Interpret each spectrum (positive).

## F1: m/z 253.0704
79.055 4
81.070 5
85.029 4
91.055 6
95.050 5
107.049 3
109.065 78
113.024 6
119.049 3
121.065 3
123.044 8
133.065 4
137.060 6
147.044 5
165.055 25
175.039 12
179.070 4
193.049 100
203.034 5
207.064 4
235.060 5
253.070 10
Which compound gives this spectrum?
Likely formula C12H12O6 ([M+H]+, ion C12H13O6+). (p = 0.86). Eluted at 9.1 min.
Peak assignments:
  81.070 C6H9+
  91.055 C7H7+
  95.050 C6H7O+
  109.065 C7H9O+
  113.024 C5H5O3+
  123.044 C7H7O2+
  133.065 C9H9O+
  137.060 C8H9O2+
  147.044 C9H7O2+
  165.055 C9H9O3+ (C3H4O3 lost)
  175.039 C10H7O3+ (C2H6O3 lost)
  193.049 C10H9O4+ (C2H4O2 lost)
  203.034 C11H7O4+ (CH6O2 lost)
  253.070 C12H13O6+ (precursor)

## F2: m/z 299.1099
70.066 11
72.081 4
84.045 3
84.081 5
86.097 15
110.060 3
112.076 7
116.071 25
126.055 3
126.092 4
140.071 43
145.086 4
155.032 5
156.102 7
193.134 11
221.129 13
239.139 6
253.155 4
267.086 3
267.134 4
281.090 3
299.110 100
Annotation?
Fragments with one fitting formula: 156.102 C8H14NO2+, 145.086 C7H13O3+, 140.071 C7H10NO2+, 126.092 C7H12NO+, 126.055 C6H8NO2+, 116.071 C5H10NO2+, 112.076 C6H10NO+, 110.060 C6H8NO+, 86.097 C5H12N+, 84.081 C5H10N+, 84.045 C4H6NO+. Possible markers: 86.097 (leucine or isoleucine immonium). Eluted at 9.1 min.

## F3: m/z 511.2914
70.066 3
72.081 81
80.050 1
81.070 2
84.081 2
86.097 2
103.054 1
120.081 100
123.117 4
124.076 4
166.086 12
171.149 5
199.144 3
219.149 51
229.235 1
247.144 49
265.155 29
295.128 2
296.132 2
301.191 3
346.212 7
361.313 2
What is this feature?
[M+H]+ of C28H38N4O5; probably Bilaid A, CC(C)C(NC(=O)C(N)Cc1ccccc1)C(=O)NC(C(=O)NC(Cc1ccccc1)C(=O)O)C(C)C or a near isomer. (p = 0.72). Eluted at 9.1 min.
Peak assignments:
  72.081 C4H10N+
  120.081 C8H10N+
  124.076 C7H10NO+
  166.086 C9H12NO2+
  171.149 C9H19N2O+
  219.149 C13H19N2O+
  247.144 C14H19N2O2+
  265.155 C14H21N2O3+
  346.212 C19H28N3O3+
Candidates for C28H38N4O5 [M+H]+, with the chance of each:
  Bilaid A, CC(C)C(NC(=O)C(N)Cc1ccccc1)C(=O)NC(C(=O)NC(Cc1ccccc1)C(=O)O)C(C)C (0.72)
  something else (0.28)

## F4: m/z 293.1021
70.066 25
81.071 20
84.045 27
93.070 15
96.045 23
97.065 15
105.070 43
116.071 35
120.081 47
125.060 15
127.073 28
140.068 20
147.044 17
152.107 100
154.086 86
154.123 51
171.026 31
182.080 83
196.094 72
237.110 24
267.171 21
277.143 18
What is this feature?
Losses from the precursor: C6H10O4 to 147.044. Fragments with one fitting formula: 125.060 C7H9O2+, 120.081 C8H10N+, 116.071 C5H10NO2+, 105.070 C8H9+, 97.065 C6H9O+, 96.045 C5H6NO+, 93.070 C7H9+, 84.045 C4H6NO+, 81.071 C6H9+. Possible markers: 120.081 (phenylalanine immonium), 84.045 (glutamate or glutamine fragment). Eluted at 9.1 min.

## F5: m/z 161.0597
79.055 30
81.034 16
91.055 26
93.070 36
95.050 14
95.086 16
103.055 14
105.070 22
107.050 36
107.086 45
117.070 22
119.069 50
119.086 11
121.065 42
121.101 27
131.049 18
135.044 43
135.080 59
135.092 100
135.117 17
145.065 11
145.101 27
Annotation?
Ion formula C10H9O2+; adduct and structure open. Some main peaks are unassigned, so the spectrum may be mixed. Eluted at 9.1 min.

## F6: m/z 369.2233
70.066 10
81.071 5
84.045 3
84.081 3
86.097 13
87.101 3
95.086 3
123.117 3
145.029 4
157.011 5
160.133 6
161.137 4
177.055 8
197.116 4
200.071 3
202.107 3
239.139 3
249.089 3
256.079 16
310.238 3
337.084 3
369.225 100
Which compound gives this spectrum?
Fragments with one fitting formula: 160.133 C8H18NO2+, 123.117 C9H15+, 95.086 C7H11+, 86.097 C5H12N+, 84.081 C5H10N+, 84.045 C4H6NO+, 81.071 C6H9+. Possible markers: 86.097 (leucine or isoleucine immonium), 84.081 (lysine or pipecolate immonium), 84.045 (glutamate or glutamine fragment). Eluted at 9.2 min.

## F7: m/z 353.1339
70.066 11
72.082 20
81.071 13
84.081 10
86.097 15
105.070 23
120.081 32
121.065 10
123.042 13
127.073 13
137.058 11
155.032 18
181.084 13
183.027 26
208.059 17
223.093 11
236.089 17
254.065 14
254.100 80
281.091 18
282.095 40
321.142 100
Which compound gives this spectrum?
Fragments with one fitting formula: 121.065 C8H9O+, 120.081 C8H10N+, 105.070 C8H9+, 86.097 C5H12N+, 84.081 C5H10N+, 81.071 C6H9+. Possible markers: 120.081 (phenylalanine immonium), 86.097 (leucine or isoleucine immonium). Eluted at 9.2 min.

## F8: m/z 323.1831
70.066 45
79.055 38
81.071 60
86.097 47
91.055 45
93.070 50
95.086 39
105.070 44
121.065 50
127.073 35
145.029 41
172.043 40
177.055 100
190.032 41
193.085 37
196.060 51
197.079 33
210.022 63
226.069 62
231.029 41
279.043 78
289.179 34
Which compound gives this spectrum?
Fragments with one fitting formula: 121.065 C8H9O+, 105.070 C8H9+, 95.086 C7H11+, 93.070 C7H9+, 91.055 C7H7+, 86.097 C5H12N+, 81.071 C6H9+, 79.055 C6H7+. Possible markers: 91.055 (benzyl or tropylium), 86.097 (leucine or isoleucine immonium). Eluted at 9.2 min.

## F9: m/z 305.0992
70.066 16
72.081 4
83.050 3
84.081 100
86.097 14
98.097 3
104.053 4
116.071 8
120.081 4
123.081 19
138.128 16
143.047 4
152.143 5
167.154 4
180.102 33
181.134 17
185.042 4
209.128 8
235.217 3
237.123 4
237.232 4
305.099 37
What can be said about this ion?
Tentative formulas, best first: C12H21N2O3S2+ 0.23. Fragments with one fitting formula: 123.081 C8H11O+, 116.071 C5H10NO2+, 86.097 C5H12N+, 84.081 C5H10N+, 70.066 C4H8N+. Possible markers: 84.081 (lysine or pipecolate immonium), 70.066 (proline immonium). Eluted at 9.2 min.

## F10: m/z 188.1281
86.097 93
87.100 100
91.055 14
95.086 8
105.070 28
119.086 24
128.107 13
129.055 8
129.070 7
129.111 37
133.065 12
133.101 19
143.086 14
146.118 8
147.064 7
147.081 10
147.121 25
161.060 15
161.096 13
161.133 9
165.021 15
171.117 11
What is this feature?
Likely formula C9H17NO3 ([M+H]+, ion C9H18NO3+). Some main peaks are unassigned, so the spectrum may be mixed. Eluted at 9.2 min.

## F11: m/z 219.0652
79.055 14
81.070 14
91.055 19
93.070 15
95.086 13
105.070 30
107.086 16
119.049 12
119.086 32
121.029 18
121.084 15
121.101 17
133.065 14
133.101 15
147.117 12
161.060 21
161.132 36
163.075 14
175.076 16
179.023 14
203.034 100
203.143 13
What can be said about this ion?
Losses from the precursor: CO2 to 175.076, C3H2O3 to 133.065. Fragments with one fitting formula: 133.065 C9H9O+, 105.070 C8H9+, 95.086 C7H11+, 93.070 C7H9+, 91.055 C7H7+, 81.070 C6H9+, 79.055 C6H7+. Possible markers: 91.055 (benzyl or tropylium). Eluted at 9.3 min.

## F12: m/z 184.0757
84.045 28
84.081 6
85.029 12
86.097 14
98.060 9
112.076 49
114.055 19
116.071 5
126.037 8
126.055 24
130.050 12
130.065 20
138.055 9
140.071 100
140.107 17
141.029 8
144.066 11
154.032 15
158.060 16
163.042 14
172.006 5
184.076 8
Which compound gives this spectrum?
Best ion formula, uncertain: C12H10NO+. May be an in-source fragment. Some main peaks are unassigned, so the spectrum may be mixed. Eluted at 9.3 min.

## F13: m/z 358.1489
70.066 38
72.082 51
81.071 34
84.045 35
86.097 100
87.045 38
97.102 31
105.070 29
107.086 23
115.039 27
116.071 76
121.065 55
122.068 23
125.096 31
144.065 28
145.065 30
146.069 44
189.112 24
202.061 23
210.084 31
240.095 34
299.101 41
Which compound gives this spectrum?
Tentative formulas, best first: C16H24NO8+ 0.17. Fragments with one fitting formula: 145.065 C10H9O+, 144.065 C6H10NO3+, 125.096 C8H13O+, 121.065 C8H9O+, 116.071 C5H10NO2+, 115.039 C5H7O3+, 107.086 C8H11+, 105.070 C8H9+, 97.102 C7H13+, 87.045 C4H7O2+, 86.097 C5H12N+, 84.045 C4H6NO+, 81.071 C6H9+. Possible markers: 86.097 (leucine or isoleucine immonium), 84.045 (glutamate or glutamine fragment). Eluted at 9.3 min.

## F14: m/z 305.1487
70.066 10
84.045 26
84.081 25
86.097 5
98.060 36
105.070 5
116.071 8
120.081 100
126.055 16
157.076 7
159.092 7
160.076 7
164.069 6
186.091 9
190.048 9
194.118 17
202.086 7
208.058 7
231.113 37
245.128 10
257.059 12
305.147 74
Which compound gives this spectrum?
Tentative formulas, best first: C16H21N2O4+ 0.15. Losses from the precursor: C2H4O2 to 245.128. Fragments with one fitting formula: 160.076 C10H10NO+, 159.092 C10H11N2+, 157.076 C10H9N2+, 126.055 C6H8NO2+, 120.081 C8H10N+, 116.071 C5H10NO2+, 105.070 C8H9+, 98.060 C5H8NO+, 84.081 C5H10N+, 84.045 C4H6NO+, 70.066 C4H8N+. Possible markers: 120.081 (phenylalanine immonium), 84.081 (lysine or pipecolate immonium), 84.045 (glutamate or glutamine fragment). Eluted at 9.3 min.

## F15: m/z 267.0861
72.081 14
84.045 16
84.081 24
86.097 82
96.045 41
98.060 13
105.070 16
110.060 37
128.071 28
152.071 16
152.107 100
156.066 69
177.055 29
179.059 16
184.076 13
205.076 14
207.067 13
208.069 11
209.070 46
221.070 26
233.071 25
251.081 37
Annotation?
Fragments with one fitting formula: 156.066 C7H10NO3+, 128.071 C6H10NO2+, 110.060 C6H8NO+, 105.070 C8H9+, 98.060 C5H8NO+, 96.045 C5H6NO+, 86.097 C5H12N+, 84.081 C5H10N+, 84.045 C4H6NO+. Possible markers: 84.081 (lysine or pipecolate immonium), 84.045 (glutamate or glutamine fragment). Eluted at 9.3 min.

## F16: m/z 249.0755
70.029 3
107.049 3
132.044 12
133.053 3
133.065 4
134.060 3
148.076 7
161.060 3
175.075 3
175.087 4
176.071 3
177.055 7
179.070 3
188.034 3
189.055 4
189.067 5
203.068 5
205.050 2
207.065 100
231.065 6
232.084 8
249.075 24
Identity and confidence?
Likely formula C13H12O5 ([M+H]+, ion C13H13O5+). (p = 0.84). Eluted at 9.3 min.
Peak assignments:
  177.055 C10H9O3+ (C3H4O2 lost)
  189.055 C11H9O3+ (C2H4O2 lost)
  207.065 C11H11O4+ (C2H2O lost)
  249.075 C13H13O5+ (precursor)

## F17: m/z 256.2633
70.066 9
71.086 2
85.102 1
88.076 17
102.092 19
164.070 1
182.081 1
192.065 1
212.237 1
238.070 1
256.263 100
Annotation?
Tentatively 4-Dodecylmorpholine, CCCCCCCCCCCCN1CCOCC1 or a related isomer (C16H33NO, [M+H]+). Class: Organonitrogen compounds. (p = 0.57). Eluted at 9.4 min.
Peak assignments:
  70.066 C4H8N+
  71.086 C5H11+
  88.076 C4H10NO+
  102.092 C5H12NO+
  256.263 C16H34NO+ (precursor)
Candidates, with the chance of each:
  4-Dodecylmorpholine, CCCCCCCCCCCCN1CCOCC1 as [M+H]+ (0.57)
  Lauryldiethanolamine, CCCCCCCCCCCCN(CCO)CCO as [M+H-H2O]+ (0.13)
  something else (0.30)

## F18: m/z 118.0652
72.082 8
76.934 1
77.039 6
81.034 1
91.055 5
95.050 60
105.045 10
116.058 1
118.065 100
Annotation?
Ion formula C8H8N+; adduct and structure open. A better scan would help confirm this. Eluted at 9.4 min.

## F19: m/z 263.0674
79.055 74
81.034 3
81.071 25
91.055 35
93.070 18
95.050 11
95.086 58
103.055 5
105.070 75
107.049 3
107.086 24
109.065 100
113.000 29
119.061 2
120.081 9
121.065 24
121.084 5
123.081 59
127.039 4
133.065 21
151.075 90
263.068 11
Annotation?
Best ion formula, uncertain: C10H16O6P+. (p = 0.51). Eluted at 9.4 min.
Peak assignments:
  79.055 C6H7+
  81.071 C6H9+
  91.055 C7H7+
  93.070 C7H9+
  95.050 C6H7O+
  95.086 C7H11+
  103.055 C8H7+
  105.070 C8H9+
  107.086 C8H11+
  109.065 C7H9O+
  113.000 CH6O4P+
  121.065 C8H9O+
  123.081 C8H11O+
  133.065 C9H9O+
  151.075 C9H11O2+
  263.068 C10H16O6P+ (precursor)
Candidates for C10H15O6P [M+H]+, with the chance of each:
  COP1(=O)OCC2COC(=O)C2=C(C(C)C)O1 (0.13)
  CCCC1=C2C(=O)OCC2COP(=O)(OC)O1 (0.03)
  something else (0.84)

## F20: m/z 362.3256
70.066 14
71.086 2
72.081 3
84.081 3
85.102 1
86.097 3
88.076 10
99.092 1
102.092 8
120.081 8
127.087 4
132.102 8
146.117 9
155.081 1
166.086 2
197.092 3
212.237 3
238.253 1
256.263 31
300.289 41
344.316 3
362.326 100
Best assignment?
Ion formula C20H44NO4+; adduct and structure open. Class: Organonitrogen compounds. (p = 1.00). Eluted at 9.4 min.
Peak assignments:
  70.066 C4H8N+
  71.086 C5H11+
  72.081 C4H10N+
  84.081 C5H10N+
  86.097 C5H12N+
  88.076 C4H10NO+
  102.092 C5H12NO+
  120.081 C8H10N+
  132.102 C6H14NO2+
  146.117 C7H16NO2+
  212.237 C14H30N+
  256.263 C16H34NO+
  362.326 C20H44NO4+ (precursor)

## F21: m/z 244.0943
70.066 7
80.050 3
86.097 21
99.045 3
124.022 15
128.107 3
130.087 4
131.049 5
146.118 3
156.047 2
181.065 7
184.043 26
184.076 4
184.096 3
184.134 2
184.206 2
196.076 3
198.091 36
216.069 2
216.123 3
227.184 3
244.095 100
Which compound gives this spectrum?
Fragments with one fitting formula: 146.118 C7H16NO2+, 130.087 C6H12NO2+, 99.045 C5H7O2+, 86.097 C5H12N+. Eluted at 9.4 min.

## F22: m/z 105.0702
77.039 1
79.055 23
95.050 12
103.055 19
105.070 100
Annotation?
Ion formula C8H9+; adduct and structure open. Eluted at 9.4 min.

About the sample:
Organism listed for the study: Streptomyces
MS platform: Q Exactive
Extract: methanol
Dataset: Comparative genomics metabolomics analysis of Streptomyces species
Tags: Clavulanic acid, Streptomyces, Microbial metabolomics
